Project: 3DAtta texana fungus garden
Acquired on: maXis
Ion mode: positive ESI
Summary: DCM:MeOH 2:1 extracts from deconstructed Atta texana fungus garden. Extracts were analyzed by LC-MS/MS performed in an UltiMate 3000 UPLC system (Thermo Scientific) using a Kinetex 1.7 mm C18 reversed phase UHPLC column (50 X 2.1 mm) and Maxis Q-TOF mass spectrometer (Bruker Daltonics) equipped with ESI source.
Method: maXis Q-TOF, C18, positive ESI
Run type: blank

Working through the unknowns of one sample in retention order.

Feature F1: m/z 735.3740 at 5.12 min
135.080 52 "C9H11O+", 173.099 10, 191.107 8 "C12H15O2+", 207.100 5 "C12H15O3+", 209.118 100 "C12H17O3+"
210.125 8, 434.966 5, 567.297 18 "C33H43O8+ (C9H12O3 lost)", 622.028 8, 659.028 5
Annotation: Best ion formula, uncertain: C42H55O11+. Estimated probability 0.84.
Possible structures for C42H54O11 [M+H]+ (probability): CC(C)(c1ccc(OCC(O)CO)cc1)c1ccc(OCC(O)COC(CO)COc2ccc(C(C)(C)c3ccc(OCC(O)CO)cc3)cc2)cc1 (0.14) | none of these (0.86)

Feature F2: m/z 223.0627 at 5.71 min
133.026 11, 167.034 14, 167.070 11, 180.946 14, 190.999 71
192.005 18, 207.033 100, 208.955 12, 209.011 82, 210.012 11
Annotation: No formula scored well. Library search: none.

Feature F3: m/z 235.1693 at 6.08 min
95.050 8, 107.051 11, 123.043 13, 123.115 7, 179.106 100 "C11H15O2+ (C4H8 lost)"
179.194 7, 180.107 15, 184.109 6, 219.140 9, 235.168 74 "C15H23O2+ (precursor)"
Annotation: Best ion formula, uncertain: C15H23O2+. The call may need more than this one scan. Estimated probability 0.56.
Possible structures for C15H22O2 [M+H]+ (probability): 3,5-Ditert-butyl-4-hydroxybenzaldehyde, CC(C)(C)c1cc(C=O)cc(C(C)(C)C)c1O (0.49) | 3,5-Di-tert-butylsalicylaldehyde, CC(C)(C)c1cc(C=O)c(O)c(C(C)(C)C)c1 (0.03) | none of these (0.48)

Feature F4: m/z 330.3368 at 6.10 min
101.038 2, 102.093 3, 103.096 2, 106.052 1, 106.086 5 "C4H12NO2+"
286.303 1, 312.324 14 "C20H42NO+ (H2O lost)", 313.329 4, 314.337 1, 330.336 100 "C20H44NO2+ (precursor)"
Annotation: Ion C20H44NO2+, likely [M+H]+ of C20H43NO2; structure open. Estimated probability 0.80.

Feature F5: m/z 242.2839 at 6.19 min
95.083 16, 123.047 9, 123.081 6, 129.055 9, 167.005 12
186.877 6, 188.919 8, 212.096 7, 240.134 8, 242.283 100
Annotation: Ion formula C16H36N+; adduct and structure open.

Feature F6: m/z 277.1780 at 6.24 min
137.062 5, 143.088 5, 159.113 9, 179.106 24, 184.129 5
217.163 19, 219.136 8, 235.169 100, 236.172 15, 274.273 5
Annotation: Tentative formulas, best first: C17H25O3+ 0.21. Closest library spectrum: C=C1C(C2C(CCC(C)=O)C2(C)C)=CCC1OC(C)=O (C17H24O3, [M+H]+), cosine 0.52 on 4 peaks; too weak to name it.

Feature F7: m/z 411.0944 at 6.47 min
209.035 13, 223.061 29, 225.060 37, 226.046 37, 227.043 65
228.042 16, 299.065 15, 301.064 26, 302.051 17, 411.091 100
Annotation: No formula scored well. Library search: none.

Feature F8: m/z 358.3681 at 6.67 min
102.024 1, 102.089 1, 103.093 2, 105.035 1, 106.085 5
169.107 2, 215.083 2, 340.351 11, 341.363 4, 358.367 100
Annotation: Best ion formula, uncertain: C22H48NO2+.

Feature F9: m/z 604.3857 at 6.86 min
163.077 21, 177.128 100 "C12H17O+", 178.131 9, 189.091 3, 207.103 28 "C12H15O3+"
217.119 5, 219.140 7, 220.147 3, 263.162 43 "C16H23O3+", 264.171 9
Annotation: Likely Cc1cc(CCC(=O)OCCOCCOCCOC(=O)CCc2cc(C)c(O)c(C(C)(C)C)c2)cc(C(C)(C)C)c1O (C34H50O8, [M+NH4]+). Class: Benzene and substituted derivatives. Estimated probability 0.80.
Possible structures for C34H50O8 [M+NH4]+ (probability): Cc1cc(CCC(=O)OCCOCCOCCOC(=O)CCc2cc(C)c(O)c(C(C)(C)C)c2)cc(C(C)(C)C)c1O (0.80) | none of these (0.20)

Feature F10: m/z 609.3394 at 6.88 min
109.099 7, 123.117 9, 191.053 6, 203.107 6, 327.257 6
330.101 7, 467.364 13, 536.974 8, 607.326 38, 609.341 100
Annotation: Ion formula C34H50NaO8+; adduct and structure open. This ion alone may not settle the call.

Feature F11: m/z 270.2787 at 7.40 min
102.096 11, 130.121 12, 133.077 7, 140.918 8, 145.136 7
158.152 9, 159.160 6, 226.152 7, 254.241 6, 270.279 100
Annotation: Best ion formula, uncertain: C17H36NO+.

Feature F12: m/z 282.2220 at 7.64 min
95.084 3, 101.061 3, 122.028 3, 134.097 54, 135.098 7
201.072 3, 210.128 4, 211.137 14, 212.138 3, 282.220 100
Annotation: Fragments with one fitting formula: 134.097 C9H12N+. Tentative formulas, best first: C20H28N+ 0.11. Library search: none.

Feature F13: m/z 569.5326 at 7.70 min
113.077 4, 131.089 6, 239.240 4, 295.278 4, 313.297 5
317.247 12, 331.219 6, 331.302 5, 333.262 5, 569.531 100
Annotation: No formula scored well. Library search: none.

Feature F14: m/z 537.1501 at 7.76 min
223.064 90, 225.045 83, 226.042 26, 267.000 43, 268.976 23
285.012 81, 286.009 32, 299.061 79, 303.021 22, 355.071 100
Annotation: Reads as siloxane background ion. Estimated probability 0.95.

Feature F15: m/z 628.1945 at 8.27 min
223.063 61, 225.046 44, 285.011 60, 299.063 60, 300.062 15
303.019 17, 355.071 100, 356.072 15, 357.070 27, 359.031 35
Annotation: Reads as siloxane background ion. Estimated probability 0.95.
